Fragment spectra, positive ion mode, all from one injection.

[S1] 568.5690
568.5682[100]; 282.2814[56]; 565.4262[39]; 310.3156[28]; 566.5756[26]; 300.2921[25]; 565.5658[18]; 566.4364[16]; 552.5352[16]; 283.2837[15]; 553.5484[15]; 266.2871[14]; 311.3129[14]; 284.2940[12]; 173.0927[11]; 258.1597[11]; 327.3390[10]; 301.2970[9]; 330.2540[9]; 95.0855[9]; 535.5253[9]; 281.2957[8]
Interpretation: Ion formula probably C36H74NO3+. Retention 13.5 min.

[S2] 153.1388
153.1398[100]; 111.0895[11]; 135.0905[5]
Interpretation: Ion formula probably C9H17N2+. A better scan would help confirm this. Retention 13.5 min.

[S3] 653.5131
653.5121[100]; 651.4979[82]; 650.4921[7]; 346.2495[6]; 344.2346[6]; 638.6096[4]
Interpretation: Ion formula probably C40H70NaO5+. Another ion of the same compound would help confirm this. Retention 13.5 min.

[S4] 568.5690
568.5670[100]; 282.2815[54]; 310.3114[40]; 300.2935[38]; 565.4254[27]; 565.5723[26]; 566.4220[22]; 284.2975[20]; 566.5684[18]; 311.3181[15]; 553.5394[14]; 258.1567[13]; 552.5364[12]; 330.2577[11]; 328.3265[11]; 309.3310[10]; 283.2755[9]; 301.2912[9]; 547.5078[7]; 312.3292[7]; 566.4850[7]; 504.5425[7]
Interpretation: Ion formula probably C36H74NO3+. Retention 13.5 min.

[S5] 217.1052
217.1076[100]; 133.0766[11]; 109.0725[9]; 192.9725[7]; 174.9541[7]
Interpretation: Likely inorganic or metal-containing ion. A better scan would help confirm this. Retention 13.5 min.

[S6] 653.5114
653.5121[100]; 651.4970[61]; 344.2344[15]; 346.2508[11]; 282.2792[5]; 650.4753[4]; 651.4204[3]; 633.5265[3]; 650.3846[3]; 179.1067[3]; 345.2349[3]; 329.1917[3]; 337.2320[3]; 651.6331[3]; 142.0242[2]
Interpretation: Ion formula probably C40H70NaO5+. Another ion of the same compound would help confirm this. Retention 13.5 min.

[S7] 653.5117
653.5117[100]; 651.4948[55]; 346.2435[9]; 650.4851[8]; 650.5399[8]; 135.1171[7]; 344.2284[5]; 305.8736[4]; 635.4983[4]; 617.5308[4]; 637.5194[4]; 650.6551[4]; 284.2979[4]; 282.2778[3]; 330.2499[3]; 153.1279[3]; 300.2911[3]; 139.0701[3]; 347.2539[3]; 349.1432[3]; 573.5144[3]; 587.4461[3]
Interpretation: Ion formula probably C40H70NaO5+. Another ion of the same compound would help confirm this. Retention 13.5 min.

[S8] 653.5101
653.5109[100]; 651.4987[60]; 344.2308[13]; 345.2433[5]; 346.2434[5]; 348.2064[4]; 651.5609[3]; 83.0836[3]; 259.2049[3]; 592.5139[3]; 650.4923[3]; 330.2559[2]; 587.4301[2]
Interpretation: Ion formula probably C40H70NaO5+. Another ion of the same compound would help confirm this. Retention 13.5 min.

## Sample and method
Source: Mus musculus
MS platform: maXis
Preparation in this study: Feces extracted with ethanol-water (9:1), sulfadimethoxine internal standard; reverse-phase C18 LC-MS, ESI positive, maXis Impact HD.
Strain: C57Bl/6
Material: feces
Genotype: Iga knockout
Time: 11 months
Method: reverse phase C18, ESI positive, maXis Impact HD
Health: obese no IgA
Antibiotics: none
Extract: ethanol-water (9:1)
Treatment: high-fat diet
Study: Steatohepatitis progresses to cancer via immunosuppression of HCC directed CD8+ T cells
